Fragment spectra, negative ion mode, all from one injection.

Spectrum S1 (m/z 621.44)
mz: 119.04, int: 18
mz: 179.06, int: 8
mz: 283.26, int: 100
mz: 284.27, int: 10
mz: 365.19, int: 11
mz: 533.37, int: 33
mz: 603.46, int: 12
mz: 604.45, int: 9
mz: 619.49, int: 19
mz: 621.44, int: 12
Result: Composition C36H61O8-; not identified further. A better scan would help confirm this. (p = 0.90). Retention 10.9 min.
Candidates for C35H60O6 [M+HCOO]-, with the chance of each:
  Daucosterol, CCC(CCC(C)C1CCC2C3CC=C4CC(OC5OC(CO)C(O)C(O)C5O)CCC4(C)C3CCC12C)C(C)C: 0.30
  Schottenol glucoside, CCC(CCC(C)C1CCC2C3=CCC4CC(OC5OC(CO)C(O)C(O)C5O)CCC4(C)C3CCC21C)C(C)C: 0.03
  none of these: 0.67

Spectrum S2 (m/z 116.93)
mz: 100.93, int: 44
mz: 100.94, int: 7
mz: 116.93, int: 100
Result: Reads as inorganic or metal-containing ion. A better scan would help confirm this. (p = 0.76). Retention 11.1 min.

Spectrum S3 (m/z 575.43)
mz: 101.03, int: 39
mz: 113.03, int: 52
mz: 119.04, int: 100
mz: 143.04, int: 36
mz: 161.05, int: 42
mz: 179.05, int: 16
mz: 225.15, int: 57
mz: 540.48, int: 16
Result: Composition C35H59O6-; not identified further. This ion alone may not settle the call. Retention 10.9 min.

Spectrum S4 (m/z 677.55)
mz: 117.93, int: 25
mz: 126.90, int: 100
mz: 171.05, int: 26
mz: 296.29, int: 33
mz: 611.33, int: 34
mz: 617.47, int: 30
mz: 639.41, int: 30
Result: Reads as inorganic or metal-containing ion. A better scan would help confirm this. (p = 0.78). Retention 10.7 min.

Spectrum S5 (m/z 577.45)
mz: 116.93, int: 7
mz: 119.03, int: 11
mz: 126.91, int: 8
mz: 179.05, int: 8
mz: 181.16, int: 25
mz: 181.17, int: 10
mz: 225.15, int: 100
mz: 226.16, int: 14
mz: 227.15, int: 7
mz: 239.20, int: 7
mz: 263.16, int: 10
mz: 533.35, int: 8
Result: Best ion formula, uncertain: C35H61O6-. This ion alone may not settle the call. (p = 0.77). Retention 10.8 min.

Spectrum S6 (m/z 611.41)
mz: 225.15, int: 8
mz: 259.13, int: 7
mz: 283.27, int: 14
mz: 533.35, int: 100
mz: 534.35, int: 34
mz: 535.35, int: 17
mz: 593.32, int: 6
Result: Composition C35H60ClO6-; not identified further. This ion alone may not settle the call. Retention 10.9 min.

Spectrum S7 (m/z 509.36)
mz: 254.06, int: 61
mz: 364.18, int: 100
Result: Best ion formula, uncertain: C33H49O4-. A better scan would help confirm this. Retention 10.8 min.

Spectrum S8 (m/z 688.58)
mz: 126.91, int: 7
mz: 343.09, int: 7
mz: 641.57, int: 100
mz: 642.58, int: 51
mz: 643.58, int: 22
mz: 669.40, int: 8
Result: Best ion formula, uncertain: C40H79O8-. What was isolated is the M+1 isotope of that ion. (p = 0.74). Retention 11.0 min.

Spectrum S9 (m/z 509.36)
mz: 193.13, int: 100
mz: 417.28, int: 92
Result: Best ion formula, uncertain: C33H49O4-. A better scan would help confirm this. Retention 10.8 min.

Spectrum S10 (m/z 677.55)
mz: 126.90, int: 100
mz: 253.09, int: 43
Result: Reads as inorganic or metal-containing ion. A better scan would help confirm this. (p = 0.78). Retention 10.9 min.

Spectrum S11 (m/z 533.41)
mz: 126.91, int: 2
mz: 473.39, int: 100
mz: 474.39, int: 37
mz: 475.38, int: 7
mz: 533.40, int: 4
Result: Best ion formula, uncertain: C29H57O8-. This ion alone may not settle the call. (p = 0.79). Retention 10.7 min.

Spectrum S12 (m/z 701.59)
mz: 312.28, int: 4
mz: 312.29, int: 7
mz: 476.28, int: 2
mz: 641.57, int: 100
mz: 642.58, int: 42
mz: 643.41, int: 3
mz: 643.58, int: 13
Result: Best ion formula, uncertain: C41H81O8-. This ion alone may not settle the call. (p = 0.62). Retention 10.8 min.

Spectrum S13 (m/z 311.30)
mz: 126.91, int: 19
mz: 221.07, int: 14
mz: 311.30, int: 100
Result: Best ion formula, uncertain: C20H39O2-. Possibly formed in the source. Retention 10.7 min.

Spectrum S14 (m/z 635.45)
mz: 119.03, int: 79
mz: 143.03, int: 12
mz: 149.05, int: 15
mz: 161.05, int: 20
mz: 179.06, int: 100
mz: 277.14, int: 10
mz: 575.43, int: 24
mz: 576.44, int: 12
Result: Likely Daucosterol, CCC(CCC(C)C1CCC2C3CC=C4CC(OC5OC(CO)C(O)C(O)C5O)CCC4(C)C3CCC12C)C(C)C or a close isomer (C35H60O6, [M+CH3COO]-). A better scan would help confirm this. (p = 0.86). Retention 10.9 min.
Candidates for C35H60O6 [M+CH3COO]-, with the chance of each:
  Daucosterol, CCC(CCC(C)C1CCC2C3CC=C4CC(OC5OC(CO)C(O)C(O)C5O)CCC4(C)C3CCC12C)C(C)C: 0.46
  CCC(CCC(C)C1CCC2C1CCC1C3(C)CCC(OC4OC(CO)C(O)C(O)C4O)CC3=CCC21C)C(C)C: 0.04
  CCC(CCC(C)C1CCC2C3CC=C4CC(OC5OC(CO)C(O)C(O)C5O)CCC4(C)C3CC(C)C12)C(C)C: 0.04
  none of these: 0.46

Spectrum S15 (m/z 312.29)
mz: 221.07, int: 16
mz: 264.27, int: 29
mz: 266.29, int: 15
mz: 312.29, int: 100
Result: Composition C19H38NO2-; not identified further. A better scan would help confirm this. (p = 0.98). Retention 11.0 min.

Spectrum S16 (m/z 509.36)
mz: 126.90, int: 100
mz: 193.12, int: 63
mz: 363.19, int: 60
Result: Best ion formula, uncertain: C33H49O4-. A better scan would help confirm this. Retention 10.7 min.

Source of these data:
Sample origin: Asparagopsis taxiformis
Acquired on: Bruker timsTOF
Material: gametophyte thalli
Time: Winter
Sampling year: 2021
Sample: sample source: sample; temp: 20; chromatography: Reversed phase; Phenomenex Kinetex C18 (50 x 2.1mm,1.7um)
Data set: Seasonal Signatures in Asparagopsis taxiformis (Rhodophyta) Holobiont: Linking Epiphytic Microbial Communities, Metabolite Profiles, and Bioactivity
